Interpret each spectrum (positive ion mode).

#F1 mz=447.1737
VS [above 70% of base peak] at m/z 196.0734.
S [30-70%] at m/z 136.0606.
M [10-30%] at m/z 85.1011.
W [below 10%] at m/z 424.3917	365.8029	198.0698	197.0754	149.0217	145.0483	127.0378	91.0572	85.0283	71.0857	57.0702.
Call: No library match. No confident formula. By mass alone: 85.1011 C6H13+, 85.0283 C4H5O2+, 71.0857 C5H11+, 57.0702 C4H9+. Retention time: 3.1 min.

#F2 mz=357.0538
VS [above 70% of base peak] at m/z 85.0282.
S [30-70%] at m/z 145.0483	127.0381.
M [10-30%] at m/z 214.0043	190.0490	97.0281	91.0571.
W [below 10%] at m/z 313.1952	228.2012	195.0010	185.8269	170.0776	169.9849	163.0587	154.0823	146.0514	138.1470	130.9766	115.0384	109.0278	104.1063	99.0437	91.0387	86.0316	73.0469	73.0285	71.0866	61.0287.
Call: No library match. No confident formula. By mass alone: 127.0381 C6H7O3+, 109.0278 C6H5O2+, 97.0281 C5H5O2+, 91.0387 C3H7O3+, 85.0282 C4H5O2+. Retention time: 2.8 min.

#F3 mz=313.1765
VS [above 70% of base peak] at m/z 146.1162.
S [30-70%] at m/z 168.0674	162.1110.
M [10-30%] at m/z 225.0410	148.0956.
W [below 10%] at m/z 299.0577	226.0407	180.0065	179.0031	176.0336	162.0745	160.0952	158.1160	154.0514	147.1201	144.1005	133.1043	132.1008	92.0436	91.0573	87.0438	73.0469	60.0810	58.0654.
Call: Likely magnesium adduct ion: MgC14H29N2O2S+. Retention time: 2.8 min.

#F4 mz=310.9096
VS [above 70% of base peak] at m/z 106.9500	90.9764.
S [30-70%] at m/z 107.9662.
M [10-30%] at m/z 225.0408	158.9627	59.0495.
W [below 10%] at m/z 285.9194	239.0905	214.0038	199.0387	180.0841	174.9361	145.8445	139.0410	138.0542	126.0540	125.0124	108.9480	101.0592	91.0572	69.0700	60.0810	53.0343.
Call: Reads as inorganic or metal-containing ion. Retention time: 2.7 min.

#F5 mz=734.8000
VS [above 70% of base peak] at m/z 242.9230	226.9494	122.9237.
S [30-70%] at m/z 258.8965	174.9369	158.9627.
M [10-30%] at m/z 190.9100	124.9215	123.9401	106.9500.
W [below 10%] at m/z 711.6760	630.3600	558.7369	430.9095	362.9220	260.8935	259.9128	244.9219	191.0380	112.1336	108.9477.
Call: Likely salt cluster ion: C7H14O21P2Na7K2+. Retention time: 2.7 min.

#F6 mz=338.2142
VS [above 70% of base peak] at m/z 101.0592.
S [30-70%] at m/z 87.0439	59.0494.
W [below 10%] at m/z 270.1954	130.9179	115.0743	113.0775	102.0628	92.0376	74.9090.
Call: Tentative composition C15H32NO7+. Retention time: 3.6 min.
Assigned peaks: 59.0494 C3H7O+ | 87.0439 C4H7O2+ | 101.0592 C5H9O2+

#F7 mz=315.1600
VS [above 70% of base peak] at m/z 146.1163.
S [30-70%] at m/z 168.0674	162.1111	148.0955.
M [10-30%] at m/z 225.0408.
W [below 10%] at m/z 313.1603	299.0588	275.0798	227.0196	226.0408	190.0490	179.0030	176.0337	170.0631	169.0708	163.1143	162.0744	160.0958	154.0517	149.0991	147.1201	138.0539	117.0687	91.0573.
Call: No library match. No confident formula. Retention time: 2.8 min.

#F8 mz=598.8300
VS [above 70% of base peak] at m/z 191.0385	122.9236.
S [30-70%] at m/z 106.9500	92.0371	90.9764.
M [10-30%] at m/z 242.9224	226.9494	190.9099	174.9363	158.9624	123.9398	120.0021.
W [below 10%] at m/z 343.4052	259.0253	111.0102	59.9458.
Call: Reads as inorganic or metal-containing ion. Retention time: 2.7 min.

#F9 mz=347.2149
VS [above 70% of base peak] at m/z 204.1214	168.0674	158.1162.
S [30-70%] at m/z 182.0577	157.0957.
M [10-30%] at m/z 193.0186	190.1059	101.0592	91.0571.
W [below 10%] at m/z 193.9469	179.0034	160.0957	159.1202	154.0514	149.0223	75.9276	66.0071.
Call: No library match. Ranked ion formulas (unconfirmed): C16H31N2O6+, score 0.54. If right, neutral C16H30N2O6, [M+H]+. Under C16H31N2O6+: fragments: 204.1214 C9H18NO4+, 190.1059 C8H16NO4+, 160.0957 C7H14NO3+, 158.1162 C8H16NO2+, 157.0957 C7H13N2O2+, 101.0592 C5H9O2+. Retention time: 2.9 min.

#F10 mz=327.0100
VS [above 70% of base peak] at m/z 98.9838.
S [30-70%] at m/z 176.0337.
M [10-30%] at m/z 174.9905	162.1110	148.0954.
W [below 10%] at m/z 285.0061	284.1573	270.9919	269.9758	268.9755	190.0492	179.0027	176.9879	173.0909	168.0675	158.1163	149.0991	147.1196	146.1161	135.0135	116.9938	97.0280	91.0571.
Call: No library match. Ranked ion formulas (unconfirmed): C11H8ClN4O6+, score 0.13. Retention time: 2.9 min.

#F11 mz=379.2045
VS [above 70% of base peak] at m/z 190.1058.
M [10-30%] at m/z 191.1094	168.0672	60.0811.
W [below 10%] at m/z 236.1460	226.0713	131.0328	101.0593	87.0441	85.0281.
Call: The ion at 190.1058 would be the monomer if this is a proton-bound dimer. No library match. Ranked ion formulas (unconfirmed): C16H31N2O8+, score 0.67. Under C16H31N2O8+: fragments: 190.1058 C8H16NO4+, 131.0328 C5H7O4+, 101.0593 C5H9O2+, 60.0811 C3H10N+. Retention time: 2.9 min.

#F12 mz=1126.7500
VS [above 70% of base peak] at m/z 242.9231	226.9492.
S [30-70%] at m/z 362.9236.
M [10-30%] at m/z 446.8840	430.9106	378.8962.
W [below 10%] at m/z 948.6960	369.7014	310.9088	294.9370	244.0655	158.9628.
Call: Likely salt cluster ion: C16O16F24Na8K+. Retention time: 2.7 min.

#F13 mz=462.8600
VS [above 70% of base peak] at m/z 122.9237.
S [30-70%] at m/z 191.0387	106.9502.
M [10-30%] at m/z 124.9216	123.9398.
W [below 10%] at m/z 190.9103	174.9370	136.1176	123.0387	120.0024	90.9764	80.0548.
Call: Reads as inorganic or metal-containing ion. Retention time: 2.7 min.

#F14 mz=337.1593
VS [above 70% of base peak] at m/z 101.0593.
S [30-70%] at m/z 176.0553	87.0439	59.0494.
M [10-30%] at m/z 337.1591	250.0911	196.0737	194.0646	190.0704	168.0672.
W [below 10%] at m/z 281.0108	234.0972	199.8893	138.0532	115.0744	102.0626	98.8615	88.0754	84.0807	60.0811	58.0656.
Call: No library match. No confident formula. By mass alone: 101.0593 C5H9O2+, 87.0439 C4H7O2+, 60.0811 C3H10N+, 59.0494 C3H7O+. Retention time: 3.1 min.

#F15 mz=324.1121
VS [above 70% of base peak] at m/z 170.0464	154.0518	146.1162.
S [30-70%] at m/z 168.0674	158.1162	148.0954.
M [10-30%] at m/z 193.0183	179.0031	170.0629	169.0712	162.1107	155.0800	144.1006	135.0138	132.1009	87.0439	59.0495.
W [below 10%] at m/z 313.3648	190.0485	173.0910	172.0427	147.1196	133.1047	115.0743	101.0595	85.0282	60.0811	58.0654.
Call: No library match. No confident formula. By mass alone: 87.0439 C4H7O2+, 85.0282 C4H5O2+, 59.0495 C3H7O+. Retention time: 2.9 min.

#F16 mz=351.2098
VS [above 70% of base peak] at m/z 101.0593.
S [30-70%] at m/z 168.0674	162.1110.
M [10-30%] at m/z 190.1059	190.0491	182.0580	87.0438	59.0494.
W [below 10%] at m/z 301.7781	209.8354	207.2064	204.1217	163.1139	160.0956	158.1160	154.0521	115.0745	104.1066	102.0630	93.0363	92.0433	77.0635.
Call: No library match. Ranked ion formulas (unconfirmed): C15H31N2O7+, score 0.38. By mass alone: 101.0593 C5H9O2+, 87.0438 C4H7O2+, 59.0494 C3H7O+. Retention time: 2.9 min.

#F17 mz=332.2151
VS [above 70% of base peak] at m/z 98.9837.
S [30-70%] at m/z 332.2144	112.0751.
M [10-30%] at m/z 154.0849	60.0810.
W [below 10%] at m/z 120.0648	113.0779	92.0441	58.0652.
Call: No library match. No confident formula. By mass alone: 112.0751 C6H10NO+, 60.0810 C3H10N+. Retention time: 3.2 min.

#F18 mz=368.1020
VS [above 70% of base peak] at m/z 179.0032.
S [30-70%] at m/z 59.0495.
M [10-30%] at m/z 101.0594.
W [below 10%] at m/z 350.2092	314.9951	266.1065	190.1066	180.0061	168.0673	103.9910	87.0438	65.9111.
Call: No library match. No confident formula. By mass alone: 101.0594 C5H9O2+, 59.0495 C3H7O+. Retention time: 2.9 min.

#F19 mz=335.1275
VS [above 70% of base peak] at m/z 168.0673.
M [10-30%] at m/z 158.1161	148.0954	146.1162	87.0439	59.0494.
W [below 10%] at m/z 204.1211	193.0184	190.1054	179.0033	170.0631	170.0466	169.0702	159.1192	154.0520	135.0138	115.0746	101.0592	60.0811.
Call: The ion at 168.0673 would be the monomer if this is a proton-bound dimer. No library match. No confident formula. By mass alone: 148.0954 C6H14NO3+, 101.0592 C5H9O2+, 87.0439 C4H7O2+, 59.0494 C3H7O+. Retention time: 2.9 min.

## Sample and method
Organism: Theonella swinhoei
Instrument: Q Exactive
Material: whole sponge
Strain: yellow chemotype
Dataset: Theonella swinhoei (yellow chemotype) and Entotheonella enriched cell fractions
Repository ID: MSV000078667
